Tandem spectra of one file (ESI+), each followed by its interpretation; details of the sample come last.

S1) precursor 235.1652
m=84.0808 i=16 C5H10N+
m=85.0649 i=10 C5H9O+
m=86.0965 i=6 C5H12N+
m=102.0914 i=19 C5H12NO+
m=144.1021 i=100 C7H14NO2+ loss of C3H9NO2
m=145.1054 i=7
m=148.0970 i=10 C6H14NO3+ loss of C4H9NO
m=190.1077 i=64 C8H16NO4+ loss of C2H7N
m=191.1112 i=7
m=192.0658 i=7
C10H23N2O4+; most likely C10H19NO4 as [M+NH4]+. No structure assigned. Class: Carboxylic acids and derivatives. Eluted at 0.5 min.

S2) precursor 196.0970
m=87.0441 i=48 C4H7O2+
m=96.0444 i=45 C5H6NO+
m=101.0598 i=27 C5H9O2+ loss of C5H5NO
m=110.0602 i=37 C6H8NO+ loss of C4H6O2
m=114.0663 i=24
m=125.0711 i=23
m=152.0819 i=41
m=178.0501 i=32
m=179.0817 i=21
m=196.0973 i=100 C10H14NO3+ precursor
C10H14NO3+; most likely C10H13NO3 as [M+H]+. No structure assigned. Eluted at 0.4 min.

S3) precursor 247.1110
m=56.0500 i=26 C3H6N+
m=86.0965 i=25 C5H12N+
m=104.0529 i=74 C4H10NS+
m=107.0492 i=23 C7H7O+
m=113.0824 i=22
m=116.0707 i=100 C5H10NO2+
m=124.0871 i=17
m=171.0653 i=27
m=224.9274 i=21
m=231.0683 i=26
[M+H]+ of C10H18N2O3S; probably Methionylproline, CSCCC(N)C(=O)N1CCCC1C(=O)O or a near isomer. This scan alone may not settle the call. Eluted at 0.8 min.
Chance of each structure for C10H18N2O3S [M+H]+: Methionylproline, CSCCC(N)C(=O)N1CCCC1C(=O)O: 0.71; something else: 0.29

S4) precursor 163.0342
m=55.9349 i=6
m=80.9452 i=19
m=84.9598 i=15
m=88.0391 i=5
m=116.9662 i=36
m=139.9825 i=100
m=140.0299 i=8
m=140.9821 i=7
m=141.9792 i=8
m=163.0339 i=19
Likely inorganic or metal-containing ion. Eluted at 0.8 min.

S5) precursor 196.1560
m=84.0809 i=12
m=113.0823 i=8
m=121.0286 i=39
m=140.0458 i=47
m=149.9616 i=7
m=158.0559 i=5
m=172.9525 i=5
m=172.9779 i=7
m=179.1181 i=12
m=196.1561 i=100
Best ion formula, uncertain: C9H18N5+. This spectrum alone may not be enough to confirm it. Eluted at 0.8 min.

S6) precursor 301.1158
m=70.0656 i=20 C4H8N+
m=72.0810 i=25 C4H10N+
m=84.0810 i=15 C5H10N+
m=85.0285 i=30 C4H5O2+
m=86.0965 i=56 C5H12N+
m=102.0914 i=100 C5H12NO+
m=123.1171 i=27 C9H15+
m=185.1656 i=21
m=204.0632 i=34 C9H11NNaO3+ loss of C5H7NO
m=301.1157 i=55 C14H18N2NaO4+ precursor
[M+Na]+ of C14H18N2O4; probably tyrosyl-proline, NC(Cc1ccc(O)cc1)C(=O)N1CCCC1C(=O)O or a near isomer. Class: Carboxylic acids and derivatives. This ion alone may not settle the call. Eluted at 0.7 min.

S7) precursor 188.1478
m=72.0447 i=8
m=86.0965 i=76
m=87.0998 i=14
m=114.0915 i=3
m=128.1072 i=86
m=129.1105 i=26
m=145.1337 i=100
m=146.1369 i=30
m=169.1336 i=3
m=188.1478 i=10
N-(5-acetamidopentyl)acetamide, CC(=O)NCCCCCNC(C)=O; C9H18N2O2, [M+H]+. No standard was run. What was isolated is the M+1 isotope of that ion. Eluted at 0.7 min.

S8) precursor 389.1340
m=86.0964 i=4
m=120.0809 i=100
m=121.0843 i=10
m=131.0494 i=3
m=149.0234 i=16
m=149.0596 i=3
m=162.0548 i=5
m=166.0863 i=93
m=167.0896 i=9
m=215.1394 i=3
Ranked ion formulas (unconfirmed): C19H21N2O7+ (88% of fragment height). Top candidate: [M+H]+ of C19H20N2O7. If C19H21N2O7+: peaks explained: 166.0863 C9H12NO2+, 162.0548 C9H8NO2+, 149.0234 C8H5O3+, 120.0809 C8H10N+. Eluted at 0.5 min.

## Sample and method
Species: Homo sapiens
MS platform: Q Exactive
Study design: Stool metabolomics of people with schizophrenia in an aging study, measured by untargeted LC-MS in positive mode across two plates.
Preparation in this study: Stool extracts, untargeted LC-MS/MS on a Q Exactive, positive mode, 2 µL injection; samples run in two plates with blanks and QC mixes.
Material: stool
Clinical group: schizophrenia
Method: positive mode, Q Exactive
Study: Schizophrenia and aging study
MassIVE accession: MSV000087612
